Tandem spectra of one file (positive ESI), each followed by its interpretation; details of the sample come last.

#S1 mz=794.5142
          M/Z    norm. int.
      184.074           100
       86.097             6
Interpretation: Probably PC 34:3, C42H78NO8P, as [M+K]+. Another ion of the same compound would help confirm this. The spectrum may be mixed. RT 8.3 min. Collision energy 27.5.
Fragment ions: 86.097 = C5H12N+

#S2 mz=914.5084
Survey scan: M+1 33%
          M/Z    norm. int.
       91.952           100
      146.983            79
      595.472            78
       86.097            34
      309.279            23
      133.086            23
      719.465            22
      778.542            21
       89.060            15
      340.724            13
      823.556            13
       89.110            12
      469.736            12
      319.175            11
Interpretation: By mass alone: 89.060 C4H9O2+, 86.097 C5H12N+. Commonly read as 86.097 (leucine or isoleucine immonium), though other structures fit. RT 8.3 min. Collision energy 27.5.

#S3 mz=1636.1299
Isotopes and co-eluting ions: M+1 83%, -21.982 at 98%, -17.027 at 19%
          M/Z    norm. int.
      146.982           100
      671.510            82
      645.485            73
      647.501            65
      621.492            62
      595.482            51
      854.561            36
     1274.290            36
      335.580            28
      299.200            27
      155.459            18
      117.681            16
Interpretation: Ion formula probably C94H161N2O16P2+. Another ion of the same compound would help confirm this. Much of the strong signal is not assigned to this ion. RT 8.3 min. Collision energy 27.5.

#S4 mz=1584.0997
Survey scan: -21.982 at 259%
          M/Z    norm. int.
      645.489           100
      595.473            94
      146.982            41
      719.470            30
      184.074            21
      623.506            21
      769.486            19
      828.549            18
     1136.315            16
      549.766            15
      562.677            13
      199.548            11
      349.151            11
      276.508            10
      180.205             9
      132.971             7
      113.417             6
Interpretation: Ion formula probably C90H157N2O16P2+. Another ion of the same compound would help confirm this. Much of the strong signal is not assigned to this ion. RT 8.3 min. Collision energy 27.5.

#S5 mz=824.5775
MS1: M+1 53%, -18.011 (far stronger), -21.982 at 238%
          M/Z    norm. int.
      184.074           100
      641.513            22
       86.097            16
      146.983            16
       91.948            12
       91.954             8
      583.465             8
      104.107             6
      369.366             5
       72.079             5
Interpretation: Ion C46H83NO9P+, likely [M+H]+ of C46H82NO9P; structure open. This scan alone may not settle the call. RT 8.3 min. Collision energy 27.5.
Fragment ions: 184.074 = C5H15NO4P+; 104.107 = C5H14NO+; 86.097 = C5H12N+

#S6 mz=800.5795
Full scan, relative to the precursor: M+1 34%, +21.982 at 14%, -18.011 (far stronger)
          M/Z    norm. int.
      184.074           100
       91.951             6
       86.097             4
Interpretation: Tentatively the lipid PC 36:3;O (C44H82NO9P, [M+H]+). RT 8.4 min. Collision energy 27.5.
Fragment ions: 184.074 = C5H15NO4P+; 86.097 = C5H12N+

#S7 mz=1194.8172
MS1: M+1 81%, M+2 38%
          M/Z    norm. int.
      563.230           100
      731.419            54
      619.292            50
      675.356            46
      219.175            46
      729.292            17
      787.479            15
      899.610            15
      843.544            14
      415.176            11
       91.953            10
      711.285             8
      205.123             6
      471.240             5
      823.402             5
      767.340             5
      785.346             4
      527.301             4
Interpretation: Ion formula probably C73H112NO12+. RT 8.4 min. Collision energy 27.5.
Fragment ions: 899.610 = C56H83O9+; 843.544 = C52H75O9+; 787.479 = C48H67O9+; 731.419 = C44H59O9+; 729.292 = C41H45O12+; 675.356 = C40H51O9+; 471.240 = C27H35O7+; 415.176 = C23H27O7+; 219.175 = C15H23O+; 205.123 = C13H17O2+

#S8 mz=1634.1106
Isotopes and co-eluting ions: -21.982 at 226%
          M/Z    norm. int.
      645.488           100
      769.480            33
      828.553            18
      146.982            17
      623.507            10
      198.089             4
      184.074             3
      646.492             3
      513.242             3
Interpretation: Composition C92H160N2NaO16P2+; not identified further. Another ion of the same compound would help confirm this. Much of the strong signal is not assigned to this ion. RT 8.4 min. Collision energy 27.5.

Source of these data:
Sample origin: Mus musculus
Instrument: Thermo Q Exactive Orbitrap
Treatment: vehicle
Medium: linoleic acid-enriched diet
Material: blood plasma
This injection: diet: LA
Project: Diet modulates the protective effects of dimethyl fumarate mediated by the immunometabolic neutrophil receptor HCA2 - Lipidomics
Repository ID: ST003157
